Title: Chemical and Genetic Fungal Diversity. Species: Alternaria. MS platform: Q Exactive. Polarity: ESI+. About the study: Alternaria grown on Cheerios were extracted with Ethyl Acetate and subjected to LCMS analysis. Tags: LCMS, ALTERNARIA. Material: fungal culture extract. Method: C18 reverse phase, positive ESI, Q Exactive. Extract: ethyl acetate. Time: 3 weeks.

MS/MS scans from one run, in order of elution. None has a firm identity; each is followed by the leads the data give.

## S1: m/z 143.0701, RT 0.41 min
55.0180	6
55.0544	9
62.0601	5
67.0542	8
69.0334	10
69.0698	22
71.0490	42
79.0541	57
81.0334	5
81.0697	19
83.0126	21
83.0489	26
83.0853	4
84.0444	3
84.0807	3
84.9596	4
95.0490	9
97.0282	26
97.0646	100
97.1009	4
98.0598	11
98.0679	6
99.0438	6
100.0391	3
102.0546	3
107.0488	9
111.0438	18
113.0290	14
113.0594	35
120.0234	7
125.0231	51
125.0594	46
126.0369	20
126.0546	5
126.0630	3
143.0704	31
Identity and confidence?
Ion C7H11O3+, likely [M+H]+ of C7H10O3; structure open. Confidence 0.83.
Peak assignments: 143.0704 = precursor; 125.0594 = C7H9O2+ (H2O lost); 113.0594 = C6H9O2+ (CH2O lost); 111.0438 = C6H7O2+ (CH4O lost); 107.0488 = C7H7O+ (2 H2O lost); 99.0438 = C5H7O2+ (C2H4O lost); 97.0646 = C6H9O+ (CH2O2 lost); 97.0282 = C5H5O2+ (C2H6O lost); 95.0490 = C6H7O+ (CH4O2 lost); 83.0489 = C5H7O+ (C2H4O2 lost); 83.0126 = C4H3O2+ (C3H8O lost); 81.0697 = C6H9+ (CH2O3 lost); 81.0334 = C5H5O+ (C2H6O2 lost); 79.0541 = C6H7+ (CH2O2 + H2O lost); 71.0490 = C4H7O+ (C3H4O2 lost); 69.0698 = C5H9+ (C2H2O3 lost); 69.0334 = C4H5O+ (C3H6O2 lost); 67.0542 = C5H7+ (C2H4O3 lost); 55.0544 = C4H7+ (C3H4O3 lost); 55.0180 = C3H3O+ (C4H8O2 lost)

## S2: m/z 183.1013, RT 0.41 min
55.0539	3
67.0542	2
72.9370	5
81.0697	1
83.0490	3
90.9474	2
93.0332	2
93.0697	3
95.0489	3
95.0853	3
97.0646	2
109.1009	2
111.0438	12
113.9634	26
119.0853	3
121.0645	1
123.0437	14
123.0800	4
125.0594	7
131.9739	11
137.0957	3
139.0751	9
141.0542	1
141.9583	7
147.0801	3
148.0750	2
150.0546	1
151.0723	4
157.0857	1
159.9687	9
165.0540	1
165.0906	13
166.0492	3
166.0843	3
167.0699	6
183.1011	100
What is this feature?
Ion C10H15O3+, likely [M+H]+ of C10H14O3; structure open. Confidence 0.87.
Peak assignments: 183.1011 = precursor; 167.0699 = C9H11O3+ (CH4 lost); 165.0906 = C10H13O2+ (H2O lost); 157.0857 = C8H13O3+ (C2H2 lost); 147.0801 = C10H11O+ (2 H2O lost); 141.0542 = C7H9O3+ (C3H6 lost); 139.0751 = C8H11O2+ (C2H4O lost); 137.0957 = C9H13O+ (CH2O2 lost); 125.0594 = C7H9O2+ (C3H6O lost); 123.0800 = C8H11O+ (C2H4O2 lost); 123.0437 = C7H7O2+ (C3H8O lost); 121.0645 = C8H9O+ (C2H6O2 lost); 119.0853 = C9H11+ (CH2O2 + H2O lost); 111.0438 = C6H7O2+ (C4H8O lost); 109.1009 = C8H13+ (C2H2O3 lost); 97.0646 = C6H9O+ (C4H6O2 lost); 95.0853 = C7H11+ (C3H4O3 lost); 95.0489 = C6H7O+ (C4H8O2 lost); 93.0697 = C7H9+ (C3H6O3 lost); 93.0332 = C6H5O+ (C4H10O2 lost); 83.0490 = C5H7O+; 81.0697 = C6H9+; 67.0542 = C5H7+; 55.0539 = C4H7+

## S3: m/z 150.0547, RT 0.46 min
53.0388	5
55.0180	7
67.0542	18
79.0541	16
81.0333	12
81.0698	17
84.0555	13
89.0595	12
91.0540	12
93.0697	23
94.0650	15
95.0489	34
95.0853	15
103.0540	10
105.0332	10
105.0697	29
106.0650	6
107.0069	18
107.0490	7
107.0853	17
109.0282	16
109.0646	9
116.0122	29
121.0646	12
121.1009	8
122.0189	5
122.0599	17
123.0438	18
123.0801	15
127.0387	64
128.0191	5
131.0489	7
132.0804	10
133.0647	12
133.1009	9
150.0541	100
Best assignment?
Ion formula C8H8NO2+; adduct and structure open. A better scan would help confirm this.

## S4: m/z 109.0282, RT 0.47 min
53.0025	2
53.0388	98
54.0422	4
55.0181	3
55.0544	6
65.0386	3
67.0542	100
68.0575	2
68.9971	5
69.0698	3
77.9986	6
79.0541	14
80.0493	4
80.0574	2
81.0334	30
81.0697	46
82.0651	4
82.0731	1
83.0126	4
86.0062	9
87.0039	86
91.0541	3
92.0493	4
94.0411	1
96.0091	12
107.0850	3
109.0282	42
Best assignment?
Ion formula C6H5O2+; adduct and structure open.

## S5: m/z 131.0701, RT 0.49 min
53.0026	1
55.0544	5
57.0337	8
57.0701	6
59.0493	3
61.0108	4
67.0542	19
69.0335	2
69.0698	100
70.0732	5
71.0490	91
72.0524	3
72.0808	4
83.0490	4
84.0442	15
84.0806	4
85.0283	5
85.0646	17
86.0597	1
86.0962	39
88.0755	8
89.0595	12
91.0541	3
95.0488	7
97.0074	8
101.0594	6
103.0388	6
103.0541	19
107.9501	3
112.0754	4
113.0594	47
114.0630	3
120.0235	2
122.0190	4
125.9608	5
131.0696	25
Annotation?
Losses from the precursor: H2O to 113.0594, CH2O2 to 85.0646, C2H4O2 to 71.0490, CH2O2 + H2O to 67.0542. Low-mass fragments fit 113.0594 C6H9O2+, 103.0388 C4H7O3+, 101.0594 C5H9O2+, 89.0595 C4H9O2+, 85.0646 C5H9O+, 84.0442 C4H6NO+, 71.0490 C4H7O+, 69.0698 C5H9+, 67.0542 C5H7+, 57.0701 C4H9+, 57.0337 C3H5O+.

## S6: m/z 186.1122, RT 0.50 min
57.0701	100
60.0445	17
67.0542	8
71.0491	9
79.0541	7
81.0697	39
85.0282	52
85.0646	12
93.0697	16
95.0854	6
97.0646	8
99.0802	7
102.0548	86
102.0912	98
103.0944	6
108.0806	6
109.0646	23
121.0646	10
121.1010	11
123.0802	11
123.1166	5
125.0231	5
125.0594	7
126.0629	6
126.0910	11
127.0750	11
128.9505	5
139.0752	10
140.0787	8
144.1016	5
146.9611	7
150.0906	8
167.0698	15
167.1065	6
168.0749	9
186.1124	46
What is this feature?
Ion C9H16NO3+, likely [M+H]+ of C9H15NO3; structure open. Confidence 0.80.
Peak assignments: 186.1124 = precursor; 150.0906 = C9H12NO+ (2 H2O lost); 144.1016 = C7H14NO2+ (C2H2O lost); 139.0752 = C8H11O2+ (CH5NO lost); 127.0750 = C7H11O2+ (C2H5NO lost); 126.0910 = C7H12NO+ (C2H4O2 lost); 125.0594 = C7H9O2+ (C2H7NO lost); 123.0802 = C8H11O+ (CH5NO2 lost); 121.0646 = C8H9O+ (CH7NO2 lost); 109.0646 = C7H9O+ (C2H7NO2 lost); 108.0806 = C7H10N+ (C2H6O3 lost); 102.0912 = C5H12NO+ (C4H4O2 lost); 102.0548 = C4H8NO2+ (C5H8O lost); 99.0802 = C6H11O+ (C3H5NO2 lost); 97.0646 = C6H9O+ (C3H7NO2 lost); 95.0854 = C7H11+ (C2H5NO3 lost); 93.0697 = C7H9+ (C2H7NO3 lost); 85.0646 = C5H9O+; 85.0282 = C4H5O2+; 81.0697 = C6H9+; 79.0541 = C6H7+; 71.0491 = C4H7O+; 67.0542 = C5H7+; 60.0445 = C2H6NO+; 57.0701 = C4H9+
Possible structures for C9H15NO3 [M+H]+ (probability): 7% CC(=O)CC(=O)NC(=O)CC(C)C (in silico); 6% 2-methyl-N-(3-oxobutanoyl)butanamide, CCC(C)C(=O)NC(=O)CC(C)=O; 4% N-(3-oxobutanoyl)pentanamide, CCCCC(=O)NC(=O)CC(C)=O; 83% none of these

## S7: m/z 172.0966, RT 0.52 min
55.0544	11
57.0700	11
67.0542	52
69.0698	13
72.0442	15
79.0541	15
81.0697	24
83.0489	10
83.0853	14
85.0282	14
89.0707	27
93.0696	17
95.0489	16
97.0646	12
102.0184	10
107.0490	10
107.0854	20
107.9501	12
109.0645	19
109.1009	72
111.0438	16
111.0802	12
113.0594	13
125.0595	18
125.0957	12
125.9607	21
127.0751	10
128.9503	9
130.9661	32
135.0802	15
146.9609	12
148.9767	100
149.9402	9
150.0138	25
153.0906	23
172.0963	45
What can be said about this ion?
Ion formula probably C8H14NO3+.

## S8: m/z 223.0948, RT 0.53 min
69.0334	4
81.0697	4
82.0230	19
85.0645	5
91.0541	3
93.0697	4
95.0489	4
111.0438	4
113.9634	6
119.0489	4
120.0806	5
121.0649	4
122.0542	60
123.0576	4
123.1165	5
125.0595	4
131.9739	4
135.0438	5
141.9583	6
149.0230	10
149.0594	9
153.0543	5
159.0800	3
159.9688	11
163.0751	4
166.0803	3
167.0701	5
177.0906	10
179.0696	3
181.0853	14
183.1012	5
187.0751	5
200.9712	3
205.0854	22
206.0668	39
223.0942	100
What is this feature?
Losses from the precursor: H2O to 205.0854, C2H2O to 181.0853, CH2O2 to 177.0906. Low-mass fragments fit 167.0701 C9H11O3+, 153.0543 C8H9O3+, 125.0595 C7H9O2+, 123.1165 C9H15+, 121.0649 C8H9O+, 120.0806 C8H10N+, 111.0438 C6H7O2+, 95.0489 C6H7O+, 93.0697 C7H9+, 91.0541 C7H7+, 85.0645 C5H9O+, 81.0697 C6H9+, 69.0334 C4H5O+.

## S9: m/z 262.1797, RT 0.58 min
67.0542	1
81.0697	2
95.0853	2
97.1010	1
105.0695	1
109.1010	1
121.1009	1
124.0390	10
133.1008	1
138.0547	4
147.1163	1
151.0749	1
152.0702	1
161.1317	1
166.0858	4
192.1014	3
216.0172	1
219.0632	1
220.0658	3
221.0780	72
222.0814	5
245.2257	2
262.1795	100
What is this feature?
Ion C16H24NO2+, likely [M+H]+ of C16H23NO2; structure open.

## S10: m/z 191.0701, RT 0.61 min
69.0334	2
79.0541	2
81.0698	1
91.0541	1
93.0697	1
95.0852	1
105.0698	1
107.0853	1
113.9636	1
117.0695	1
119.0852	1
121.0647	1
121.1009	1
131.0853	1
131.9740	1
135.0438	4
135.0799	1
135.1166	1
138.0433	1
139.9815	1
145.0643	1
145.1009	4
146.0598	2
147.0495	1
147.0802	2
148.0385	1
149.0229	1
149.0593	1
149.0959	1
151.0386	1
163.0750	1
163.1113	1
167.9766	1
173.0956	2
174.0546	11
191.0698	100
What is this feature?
Ion formula probably C11H11O3+. A better scan would help confirm this.

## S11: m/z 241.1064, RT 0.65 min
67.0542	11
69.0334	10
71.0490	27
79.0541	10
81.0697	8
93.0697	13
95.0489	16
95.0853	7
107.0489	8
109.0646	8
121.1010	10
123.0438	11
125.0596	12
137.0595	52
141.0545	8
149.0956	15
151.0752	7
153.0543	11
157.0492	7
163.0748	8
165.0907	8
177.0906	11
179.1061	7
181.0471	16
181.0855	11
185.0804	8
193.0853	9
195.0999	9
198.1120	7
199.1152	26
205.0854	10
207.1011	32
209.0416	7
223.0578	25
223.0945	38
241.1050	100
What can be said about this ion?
Ion C12H17O5+, likely [M+H]+ of C12H16O5; structure open. Confidence 0.84.
Peak assignments: 241.1050 = precursor; 205.0854 = C12H13O3+ (2 H2O lost); 193.0853 = C11H13O3+ (CH4O2 lost); 185.0804 = C9H13O4+ (C3H4O lost); 181.0855 = C10H13O3+ (C2H4O2 lost); 179.1061 = C11H15O2+ (CH2O3 lost); 177.0906 = C11H13O2+ (CH2O2 + H2O lost); 165.0907 = C10H13O2+ (C2H4O3 lost); 163.0748 = C10H11O2+ (C2H6O3 lost); 157.0492 = C7H9O4+ (C5H8O lost); 153.0543 = C8H9O3+ (C4H8O2 lost); 151.0752 = C9H11O2+ (C3H6O3 lost); 149.0956 = C10H13O+ (C2H4O4 lost); 141.0545 = C7H9O3+; 137.0595 = C8H9O2+; 125.0596 = C7H9O2+; 123.0438 = C7H7O2+; 109.0646 = C7H9O+; 107.0489 = C7H7O+; 95.0853 = C7H11+; 95.0489 = C6H7O+; 93.0697 = C7H9+; 81.0697 = C6H9+; 79.0541 = C6H7+; 71.0490 = C4H7O+; 69.0334 = C4H5O+; 67.0542 = C5H7+

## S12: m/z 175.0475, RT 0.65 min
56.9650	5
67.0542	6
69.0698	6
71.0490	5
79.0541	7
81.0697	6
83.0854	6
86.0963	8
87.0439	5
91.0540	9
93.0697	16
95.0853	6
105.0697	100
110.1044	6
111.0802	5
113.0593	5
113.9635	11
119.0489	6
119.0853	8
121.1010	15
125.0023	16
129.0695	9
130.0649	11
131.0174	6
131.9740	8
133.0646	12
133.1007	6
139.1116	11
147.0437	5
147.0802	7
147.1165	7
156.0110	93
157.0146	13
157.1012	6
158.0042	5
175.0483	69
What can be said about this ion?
Ion formula C7H8N2NaO2+; adduct and structure open. Another ion of the same compound would help confirm this. Much of the strong signal is not assigned to this ion.

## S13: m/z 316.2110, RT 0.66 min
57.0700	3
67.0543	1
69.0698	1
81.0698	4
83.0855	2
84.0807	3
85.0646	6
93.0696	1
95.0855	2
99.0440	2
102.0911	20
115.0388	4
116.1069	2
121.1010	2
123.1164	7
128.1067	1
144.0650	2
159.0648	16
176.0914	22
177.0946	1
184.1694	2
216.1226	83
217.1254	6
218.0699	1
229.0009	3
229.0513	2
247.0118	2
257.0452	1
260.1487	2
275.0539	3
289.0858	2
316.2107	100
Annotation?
Tentatively COC(=O)CCC(=O)OCCN1C(C)(C)CC(O)CC1(C)C (C16H29NO5, [M+H]+). Confidence 0.64.
Peak assignments: 316.2107 = precursor; 216.1226 = C10H18NO4+; 176.0914 = C7H14NO4+; 159.0648 = C7H11O4+; 123.1164 = C9H15+; 115.0388 = C5H7O3+; 102.0911 = C5H12NO+; 85.0646 = C5H9O+; 81.0698 = C6H9+
Possible structures for C16H29NO5 [M+H]+ (probability): 64% COC(=O)CCC(=O)OCCN1C(C)(C)CC(O)CC1(C)C; 6% C=C(CC(=O)OC)OOCCN1C(C)(C)CC(O)CC1(C)C; 3% COC(=O)CCC(=O)OCCN1C(C)(C)CCC(O)C1(C)C; 27% none of these

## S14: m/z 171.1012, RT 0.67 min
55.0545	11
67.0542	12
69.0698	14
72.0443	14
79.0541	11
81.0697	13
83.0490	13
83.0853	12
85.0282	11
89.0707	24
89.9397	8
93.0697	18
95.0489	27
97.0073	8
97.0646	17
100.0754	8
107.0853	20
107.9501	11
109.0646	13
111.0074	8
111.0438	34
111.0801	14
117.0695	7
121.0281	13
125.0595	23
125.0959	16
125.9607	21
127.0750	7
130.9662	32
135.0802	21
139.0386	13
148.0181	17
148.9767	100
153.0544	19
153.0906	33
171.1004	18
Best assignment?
Ion C9H15O3+, likely [M+H]+ of C9H14O3; structure open. Confidence 0.83.
Peak assignments: 171.1004 = precursor; 153.0906 = C9H13O2+ (H2O lost); 135.0802 = C9H11O+ (2 H2O lost); 127.0750 = C7H11O2+ (C2H4O lost); 125.0959 = C8H13O+ (CH2O2 lost); 125.0595 = C7H9O2+ (C2H6O lost); 117.0695 = C9H9+ (3 H2O lost); 111.0801 = C7H11O+ (C2H4O2 lost); 111.0438 = C6H7O2+ (C3H8O lost); 109.0646 = C7H9O+ (C2H6O2 lost); 107.0853 = C8H11+ (CH2O2 + H2O lost); 97.0646 = C6H9O+ (C3H6O2 lost); 95.0489 = C6H7O+ (C3H8O2 lost); 93.0697 = C7H9+ (C2H6O3 lost); 85.0282 = C4H5O2+ (C5H10O lost); 83.0853 = C6H11+ (C3H4O3 lost); 83.0490 = C5H7O+ (C4H8O2 lost); 81.0697 = C6H9+ (C3H6O3 lost); 79.0541 = C6H7+ (C3H8O3 lost); 69.0698 = C5H9+; 67.0542 = C5H7+; 55.0545 = C4H7+

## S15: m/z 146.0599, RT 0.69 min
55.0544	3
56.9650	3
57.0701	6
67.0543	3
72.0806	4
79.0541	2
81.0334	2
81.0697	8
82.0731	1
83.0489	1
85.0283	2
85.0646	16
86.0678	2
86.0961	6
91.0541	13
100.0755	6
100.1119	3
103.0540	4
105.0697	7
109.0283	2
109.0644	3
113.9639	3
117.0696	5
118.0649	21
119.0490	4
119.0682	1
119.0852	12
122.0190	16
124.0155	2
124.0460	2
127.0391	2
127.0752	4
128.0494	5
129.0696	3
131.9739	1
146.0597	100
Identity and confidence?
Ion formula probably C9H8NO+.

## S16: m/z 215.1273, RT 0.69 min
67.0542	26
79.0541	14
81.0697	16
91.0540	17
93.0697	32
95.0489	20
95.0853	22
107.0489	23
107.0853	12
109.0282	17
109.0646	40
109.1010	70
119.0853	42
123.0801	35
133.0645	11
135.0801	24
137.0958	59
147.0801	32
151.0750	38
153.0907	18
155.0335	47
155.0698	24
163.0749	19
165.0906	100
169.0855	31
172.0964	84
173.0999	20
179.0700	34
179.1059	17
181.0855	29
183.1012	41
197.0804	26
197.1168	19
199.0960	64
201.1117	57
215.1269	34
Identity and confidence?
Losses from the precursor: H2O to 197.1168, CH4O to 183.1012, 2 H2O to 179.1059, C2H6O to 169.0855. Low-mass fragments fit 172.0964 C8H14NO3+, 155.0698 C8H11O3+, 137.0958 C9H13O+, 123.0801 C8H11O+, 109.1010 C8H13+, 109.0646 C7H9O+, 107.0853 C8H11+, 95.0853 C7H11+, 95.0489 C6H7O+, 93.0697 C7H9+, 81.0697 C6H9+, 79.0541 C6H7+, 67.0542 C5H7+.
